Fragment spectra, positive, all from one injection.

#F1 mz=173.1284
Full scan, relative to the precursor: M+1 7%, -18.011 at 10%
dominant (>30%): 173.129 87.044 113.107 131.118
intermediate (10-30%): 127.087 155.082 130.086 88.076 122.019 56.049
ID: Likely formula C8H16N2O2 ([M+H]+, ion C8H17N2O2+). Estimated probability 0.84. Retention 6.2 min. Collision energy 35.
Candidates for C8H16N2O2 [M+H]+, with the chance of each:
- 2-piperazin-1-ylethyl acetate, CC(=O)OCCN1CCNCC1 22%
- 1-[4-(2-hydroxyethyl)piperazin-1-yl]ethanone, CC(=O)N1CCN(CCO)CC1 6%
- something else 72%
Peak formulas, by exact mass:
- 56.049 = C3H6N+
- 87.044 = C4H7O2+
- 88.076 = C4H10NO+
- 113.107 = C6H13N2+
- 127.087 = C6H11N2O+
- 130.086 = C6H12NO2+
- 131.118 = C6H15N2O+
- 173.129 = C8H17N2O2+ (precursor)

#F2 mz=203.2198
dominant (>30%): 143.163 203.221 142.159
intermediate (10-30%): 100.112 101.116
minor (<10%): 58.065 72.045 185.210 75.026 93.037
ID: Ion formula C12H28NO+; adduct and structure open. The selected precursor is its M+1 isotope peak. Retention 6.2 min. Collision energy 35.

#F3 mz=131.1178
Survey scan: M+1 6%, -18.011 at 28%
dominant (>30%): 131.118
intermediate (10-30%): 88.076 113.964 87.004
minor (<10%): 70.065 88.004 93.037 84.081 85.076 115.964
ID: Ion formula C6H15N2O+; adduct and structure open. Possibly formed in the source. Retention 6.2 min. Collision energy 35.

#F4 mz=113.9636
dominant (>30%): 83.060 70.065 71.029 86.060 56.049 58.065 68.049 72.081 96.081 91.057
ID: No annotation. The spectrum may be mixed. Retention 6.2 min. Collision energy 35.

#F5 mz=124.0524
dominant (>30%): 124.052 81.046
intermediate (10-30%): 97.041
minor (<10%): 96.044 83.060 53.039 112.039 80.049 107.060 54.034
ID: Ion formula C5H11KN+; adduct and structure open. Another ion of the same compound would help confirm this. The spectrum may be mixed. Retention 6.2 min. Collision energy 35.

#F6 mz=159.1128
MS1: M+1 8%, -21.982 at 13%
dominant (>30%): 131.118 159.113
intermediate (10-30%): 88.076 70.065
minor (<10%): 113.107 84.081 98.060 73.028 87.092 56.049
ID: [M+H]+ of C7H14N2O2, probably 4-(2-hydroxyethyl)piperazine-1-carbaldehyde, O=CN1CCN(CCO)CC1. Likely class: Diazinanes. Estimated probability 0.73. Retention 6.2 min. Collision energy 35.
Candidates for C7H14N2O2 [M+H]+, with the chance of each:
- 4-(2-hydroxyethyl)piperazine-1-carbaldehyde, O=CN1CCN(CCO)CC1 73%
- 1-(2-hydroxyethyl)-3-methylpiperazin-2-one, CC1NCCN(CCO)C1=O 3%
- something else 24%
Peak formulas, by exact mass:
- 70.065 = C4H8N+
- 73.028 = C3H5O2+
- 84.081 = C5H10N+
- 88.076 = C4H10NO+
- 98.060 = C5H8NO+
- 113.107 = C6H13N2+
- 131.118 = C6H15N2O+
- 159.113 = C7H15N2O2+ (precursor)

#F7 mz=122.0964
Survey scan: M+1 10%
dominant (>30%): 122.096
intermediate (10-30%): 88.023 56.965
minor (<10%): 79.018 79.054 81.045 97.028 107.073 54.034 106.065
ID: Likely formula C8H11N ([M+H]+, ion C8H12N+). Retention 6.3 min. Collision energy 35.

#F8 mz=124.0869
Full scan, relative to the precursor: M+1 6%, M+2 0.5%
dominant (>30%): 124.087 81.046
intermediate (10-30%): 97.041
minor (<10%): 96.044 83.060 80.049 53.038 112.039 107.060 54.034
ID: Likely formula C6H9N3 ([M+H]+, ion C6H10N3+). Retention 6.3 min. Collision energy 35.

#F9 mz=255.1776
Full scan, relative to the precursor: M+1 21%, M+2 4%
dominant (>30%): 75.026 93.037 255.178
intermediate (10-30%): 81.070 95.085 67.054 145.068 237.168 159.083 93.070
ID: Neutral losses: H2O to 237.168. Ranked ion formulas (unconfirmed): C15H27OS+ 0.87. Assuming C15H27OS+: assigned ions: 237.168 C15H25S+, 159.083 C8H15OS+, 145.068 C7H13OS+, 95.085 C7H11+, 93.070 C7H9+, 93.037 C3H9OS+, 81.070 C6H9+, 75.026 C3H7S+, 67.054 C5H7+. Retention 6.3 min. Collision energy 35.

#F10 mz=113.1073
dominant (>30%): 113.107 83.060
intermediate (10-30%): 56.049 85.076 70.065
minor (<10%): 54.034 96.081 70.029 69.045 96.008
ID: [M+H]+ of C6H12N2; a weak lead is 1,4-Diazabicyclo[2.2.2]octane, C1CN2CCN1CC2 or something close to it. Estimated probability 0.54. The spectrum may be mixed. Retention 6.3 min. Collision energy 35.
Candidates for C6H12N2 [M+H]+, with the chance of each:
- 1,4-Diazabicyclo[2.2.2]octane, C1CN2CCN1CC2 28%
- something else 72%
Peak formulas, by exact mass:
- 54.034 = C3H4N+
- 56.049 = C3H6N+
- 69.045 = C3H5N2+
- 70.065 = C4H8N+
- 83.060 = C4H7N2+
- 85.076 = C4H9N2+
- 96.081 = C6H10N+
- 113.107 = C6H13N2+ (precursor)

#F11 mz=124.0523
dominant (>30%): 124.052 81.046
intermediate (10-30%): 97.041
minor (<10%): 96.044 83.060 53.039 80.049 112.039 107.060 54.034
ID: Best ion formula, uncertain: C5H11KN+. Another ion of the same compound would help confirm this. The spectrum may be mixed. Retention 6.3 min. Collision energy 35.

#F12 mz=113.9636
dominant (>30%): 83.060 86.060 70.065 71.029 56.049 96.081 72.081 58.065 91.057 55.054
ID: Not annotated. The spectrum may be mixed. Retention 6.3 min. Collision energy 35.

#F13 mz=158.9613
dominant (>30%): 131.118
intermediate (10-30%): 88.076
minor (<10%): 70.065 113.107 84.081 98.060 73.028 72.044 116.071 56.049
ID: Reads as iron adduct ion (FeC3H5NO3+). A better scan would help confirm this. Estimated probability 0.95. The spectrum may be mixed. Retention 6.3 min. Collision energy 35.

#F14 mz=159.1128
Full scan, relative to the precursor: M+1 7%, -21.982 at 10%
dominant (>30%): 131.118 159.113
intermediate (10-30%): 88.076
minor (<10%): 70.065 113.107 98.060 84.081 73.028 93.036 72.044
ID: [M+H]+ of C7H14N2O2, probably 4-(2-hydroxyethyl)piperazine-1-carbaldehyde, O=CN1CCN(CCO)CC1. Likely class: Diazinanes. Estimated probability 0.73. Retention 6.3 min. Collision energy 35.
Candidates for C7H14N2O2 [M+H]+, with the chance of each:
- 4-(2-hydroxyethyl)piperazine-1-carbaldehyde, O=CN1CCN(CCO)CC1 73%
- 1-(2-hydroxyethyl)-3-methylpiperazin-2-one, CC1NCCN(CCO)C1=O 3%
- something else 24%
Peak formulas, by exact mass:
- 70.065 = C4H8N+
- 88.076 = C4H10NO+
- 113.107 = C6H13N2+
- 131.118 = C6H15N2O+
- 159.113 = C7H15N2O2+ (precursor)

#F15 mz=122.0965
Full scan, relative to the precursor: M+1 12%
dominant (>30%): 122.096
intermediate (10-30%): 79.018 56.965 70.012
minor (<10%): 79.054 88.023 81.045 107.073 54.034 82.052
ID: Likely formula C8H11N ([M+H]+, ion C8H12N+). Retention 6.3 min. Collision energy 35.

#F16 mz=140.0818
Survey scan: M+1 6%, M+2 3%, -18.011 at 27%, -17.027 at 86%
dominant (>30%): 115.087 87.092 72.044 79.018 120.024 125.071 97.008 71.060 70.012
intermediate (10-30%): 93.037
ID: Ion formula C6H10N3O+; adduct and structure open. A better scan would help confirm this. Much of the strong signal is not assigned to this ion. Retention 6.3 min. Collision energy 35.

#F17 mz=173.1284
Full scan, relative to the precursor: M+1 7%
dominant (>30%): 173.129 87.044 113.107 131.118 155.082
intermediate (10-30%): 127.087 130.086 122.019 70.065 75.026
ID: Likely formula C8H16N2O2 ([M+H]+, ion C8H17N2O2+). Estimated probability 0.84. Retention 6.3 min. Collision energy 35.
Candidates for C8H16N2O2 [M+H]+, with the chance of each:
- 2-piperazin-1-ylethyl acetate, CC(=O)OCCN1CCNCC1 22%
- 1-[4-(2-hydroxyethyl)piperazin-1-yl]ethanone, CC(=O)N1CCN(CCO)CC1 6%
- something else 72%
Peak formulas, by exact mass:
- 70.065 = C4H8N+
- 87.044 = C4H7O2+
- 113.107 = C6H13N2+
- 127.087 = C6H11N2O+
- 130.086 = C6H12NO2+
- 131.118 = C6H15N2O+
- 173.129 = C8H17N2O2+ (precursor)

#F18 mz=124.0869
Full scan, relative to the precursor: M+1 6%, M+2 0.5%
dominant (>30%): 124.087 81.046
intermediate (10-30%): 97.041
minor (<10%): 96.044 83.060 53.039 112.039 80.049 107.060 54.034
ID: Likely formula C6H9N3 ([M+H]+, ion C6H10N3+). Retention 6.3 min. Collision energy 35.

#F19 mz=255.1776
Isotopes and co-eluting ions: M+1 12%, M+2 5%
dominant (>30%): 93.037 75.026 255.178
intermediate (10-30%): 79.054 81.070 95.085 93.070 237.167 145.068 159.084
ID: Neutral losses: H2O to 237.167. Ranked ion formulas (unconfirmed): C15H27OS+ 0.84. Assuming C15H27OS+: assigned ions: 237.167 C15H25S+, 159.084 C8H15OS+, 145.068 C7H13OS+, 95.085 C7H11+, 93.070 C7H9+, 93.037 C3H9OS+, 81.070 C6H9+, 79.054 C6H7+, 75.026 C3H7S+. Retention 6.3 min. Collision energy 35.

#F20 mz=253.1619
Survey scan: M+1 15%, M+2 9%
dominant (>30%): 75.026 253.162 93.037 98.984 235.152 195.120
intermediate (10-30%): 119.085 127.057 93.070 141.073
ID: Neutral losses: H2O to 235.152. Fragments with one fitting formula: 119.085 C9H11+, 93.070 C7H9+. Retention 6.3 min. Collision energy 35.

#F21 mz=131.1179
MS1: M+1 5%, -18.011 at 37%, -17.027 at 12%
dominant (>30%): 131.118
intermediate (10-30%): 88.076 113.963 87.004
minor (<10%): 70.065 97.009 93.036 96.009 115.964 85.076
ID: Ion formula C6H15N2O+; adduct and structure open. Possibly formed in the source. Retention 6.3 min. Collision energy 35.

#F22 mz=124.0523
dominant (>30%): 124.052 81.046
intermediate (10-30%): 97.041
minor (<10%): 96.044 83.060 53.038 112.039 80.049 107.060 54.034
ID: Best ion formula, uncertain: C5H11KN+. Another ion of the same compound would help confirm this. The spectrum may be mixed. Retention 6.3 min. Collision energy 35.

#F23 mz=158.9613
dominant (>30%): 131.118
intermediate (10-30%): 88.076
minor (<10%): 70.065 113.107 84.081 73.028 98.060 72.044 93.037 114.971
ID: Reads as iron adduct ion (FeC3H5NO3+). A better scan would help confirm this. Estimated probability 0.95. The spectrum may be mixed. Retention 6.3 min. Collision energy 35.

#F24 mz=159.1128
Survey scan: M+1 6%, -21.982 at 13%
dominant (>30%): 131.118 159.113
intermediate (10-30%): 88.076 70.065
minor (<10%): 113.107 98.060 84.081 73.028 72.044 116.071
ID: [M+H]+ of C7H14N2O2, probably 4-(2-hydroxyethyl)piperazine-1-carbaldehyde, O=CN1CCN(CCO)CC1. Likely class: Diazinanes. Estimated probability 0.74. Retention 6.4 min. Collision energy 35.
Candidates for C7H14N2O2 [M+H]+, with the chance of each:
- 4-(2-hydroxyethyl)piperazine-1-carbaldehyde, O=CN1CCN(CCO)CC1 74%
- 1-(2-hydroxyethyl)-3-methylpiperazin-2-one, CC1NCCN(CCO)C1=O 3%
- something else 23%
Peak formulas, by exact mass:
- 70.065 = C4H8N+
- 73.028 = C3H5O2+
- 84.081 = C5H10N+
- 88.076 = C4H10NO+
- 98.060 = C5H8NO+
- 113.107 = C6H13N2+
- 131.118 = C6H15N2O+
- 159.113 = C7H15N2O2+ (precursor)

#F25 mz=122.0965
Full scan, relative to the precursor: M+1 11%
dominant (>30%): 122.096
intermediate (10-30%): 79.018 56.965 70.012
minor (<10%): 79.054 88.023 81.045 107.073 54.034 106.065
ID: Likely formula C8H11N ([M+H]+, ion C8H12N+). Retention 6.4 min. Collision energy 35.

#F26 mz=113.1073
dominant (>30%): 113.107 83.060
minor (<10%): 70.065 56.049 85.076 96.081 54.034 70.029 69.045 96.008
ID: [M+H]+ of C6H12N2; a weak lead is 1,4-Diazabicyclo[2.2.2]octane, C1CN2CCN1CC2 or something close to it. Estimated probability 0.54. The spectrum may be mixed. Retention 6.4 min. Collision energy 35.
Candidates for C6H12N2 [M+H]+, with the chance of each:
- 1,4-Diazabicyclo[2.2.2]octane, C1CN2CCN1CC2 28%
- something else 72%
Peak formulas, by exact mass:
- 54.034 = C3H4N+
- 56.049 = C3H6N+
- 69.045 = C3H5N2+
- 70.065 = C4H8N+
- 83.060 = C4H7N2+
- 85.076 = C4H9N2+
- 96.081 = C6H10N+
- 113.107 = C6H13N2+ (precursor)

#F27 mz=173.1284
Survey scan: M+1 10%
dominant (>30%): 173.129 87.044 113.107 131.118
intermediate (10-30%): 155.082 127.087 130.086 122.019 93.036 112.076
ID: Likely formula C8H16N2O2 ([M+H]+, ion C8H17N2O2+). Estimated probability 0.84. Retention 6.4 min. Collision energy 35.
Candidates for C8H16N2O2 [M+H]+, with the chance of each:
- 2-piperazin-1-ylethyl acetate, CC(=O)OCCN1CCNCC1 22%
- 1-[4-(2-hydroxyethyl)piperazin-1-yl]ethanone, CC(=O)N1CCN(CCO)CC1 6%
- something else 72%
Peak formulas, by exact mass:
- 87.044 = C4H7O2+
- 112.076 = C6H10NO+
- 113.107 = C6H13N2+
- 127.087 = C6H11N2O+
- 130.086 = C6H12NO2+
- 131.118 = C6H15N2O+
- 173.129 = C8H17N2O2+ (precursor)

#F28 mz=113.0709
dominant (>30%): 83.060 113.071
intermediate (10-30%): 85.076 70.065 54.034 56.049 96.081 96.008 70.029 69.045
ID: Likely formula C5H8N2O ([M+H]+, ion C5H9N2O+). Estimated probability 0.75. The spectrum may be mixed. Retention 6.4 min. Collision energy 35.
Peak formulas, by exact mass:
- 54.034 = C3H4N+
- 56.049 = C3H6N+
- 69.045 = C3H5N2+
- 70.029 = C3H4NO+
- 70.065 = C4H8N+
- 83.060 = C4H7N2+
- 85.076 = C4H9N2+
- 113.071 = C5H9N2O+ (precursor)

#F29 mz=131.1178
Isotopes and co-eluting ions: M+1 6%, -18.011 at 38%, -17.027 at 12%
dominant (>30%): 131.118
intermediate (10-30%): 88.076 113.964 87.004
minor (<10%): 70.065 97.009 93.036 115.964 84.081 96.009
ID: Ion formula C6H15N2O+; adduct and structure open. Possibly formed in the source. Retention 6.4 min. Collision energy 35.

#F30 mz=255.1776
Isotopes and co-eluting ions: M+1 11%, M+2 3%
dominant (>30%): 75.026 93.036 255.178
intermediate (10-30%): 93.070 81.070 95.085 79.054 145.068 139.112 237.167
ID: Neutral losses: H2O to 237.167. Ranked ion formulas (unconfirmed): C15H27OS+ 0.86. Assuming C15H27OS+: fragment formulas: 237.167 C15H25S+, 145.068 C7H13OS+, 139.112 C9H15O+, 95.085 C7H11+, 93.070 C7H9+, 93.036 C3H9OS+, 81.070 C6H9+, 79.054 C6H7+, 75.026 C3H7S+. Retention 6.4 min. Collision energy 35.

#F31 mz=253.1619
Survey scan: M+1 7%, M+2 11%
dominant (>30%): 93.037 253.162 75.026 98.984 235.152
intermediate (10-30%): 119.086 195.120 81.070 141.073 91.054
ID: Neutral losses: H2O to 235.152. Fragments with one fitting formula: 119.086 C9H11+, 91.054 C7H7+, 81.070 C6H9+. Commonly read as 91.054 (benzyl or tropylium), though other structures fit. Retention 6.4 min. Collision energy 35.

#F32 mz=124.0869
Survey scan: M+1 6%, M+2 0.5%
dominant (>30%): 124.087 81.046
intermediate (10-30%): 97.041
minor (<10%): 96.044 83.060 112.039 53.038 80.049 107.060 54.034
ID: Likely formula C6H9N3 ([M+H]+, ion C6H10N3+). Retention 6.4 min. Collision energy 35.

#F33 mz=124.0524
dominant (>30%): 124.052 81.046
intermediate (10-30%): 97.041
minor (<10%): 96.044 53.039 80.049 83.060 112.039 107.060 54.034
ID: Best ion formula, uncertain: C5H11KN+. Another ion of the same compound would help confirm this. The spectrum may be mixed. Retention 6.4 min. Collision energy 35.

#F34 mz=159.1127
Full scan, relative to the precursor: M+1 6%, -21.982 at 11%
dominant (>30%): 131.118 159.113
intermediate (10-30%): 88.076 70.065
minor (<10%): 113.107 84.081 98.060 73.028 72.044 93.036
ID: [M+H]+ of C7H14N2O2, probably 4-(2-hydroxyethyl)piperazine-1-carbaldehyde, O=CN1CCN(CCO)CC1. Likely class: Diazinanes. Estimated probability 0.74. Retention 6.4 min. Collision energy 35.
Candidates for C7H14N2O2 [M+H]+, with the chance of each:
- 4-(2-hydroxyethyl)piperazine-1-carbaldehyde, O=CN1CCN(CCO)CC1 74%
- 1-(2-hydroxyethyl)-3-methylpiperazin-2-one, CC1NCCN(CCO)C1=O 3%
- something else 23%
Peak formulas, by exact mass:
- 70.065 = C4H8N+
- 84.081 = C5H10N+
- 88.076 = C4H10NO+
- 113.107 = C6H13N2+
- 131.118 = C6H15N2O+
- 159.113 = C7H15N2O2+ (precursor)

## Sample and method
Sample origin: Homo sapiens
Mass spectrometer: Thermo Orbitrap Fusion Lumos Tribrid
Sample: clinical group: leukemia; method: reversed-phase positive mode; material: pre-infusion CD19 CAR-T cells; outcome: Short term responders; sample source: CAR-T cells
Project: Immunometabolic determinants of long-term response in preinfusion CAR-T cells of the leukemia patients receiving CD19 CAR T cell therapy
